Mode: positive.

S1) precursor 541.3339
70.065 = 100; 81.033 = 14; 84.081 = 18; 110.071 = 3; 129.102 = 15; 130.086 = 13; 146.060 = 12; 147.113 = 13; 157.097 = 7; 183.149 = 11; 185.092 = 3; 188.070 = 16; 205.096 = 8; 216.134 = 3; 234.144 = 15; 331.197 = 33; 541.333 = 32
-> Ion formula probably C25H45N6O7+. (p = 0.56). RT 1.4 min.
Assigned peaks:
- 70.065 C4H8N+
- 81.033 C5H5O+
- 84.081 C5H10N+
- 129.102 C6H13N2O+
- 130.086 C6H12NO2+
- 146.060 C9H8NO+
- 147.113 C6H15N2O2+
- 157.097 C7H13N2O2+
- 183.149 C10H19N2O+
- 188.070 C11H10NO2+
- 205.096 C11H13N2O2+
- 234.144 C9H20N3O4+
- 331.197 C14H27N4O5+
- 541.333 precursor

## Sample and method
MS platform: Q Exactive
Preparation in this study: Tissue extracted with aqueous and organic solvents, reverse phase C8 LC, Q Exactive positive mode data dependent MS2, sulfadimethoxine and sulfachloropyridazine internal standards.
Sample: run type: pooled QC; method: C8 reverse phase, positive mode, Q Exactive ddMS2
Dataset: Mice GIMap Small-Intestine Positive
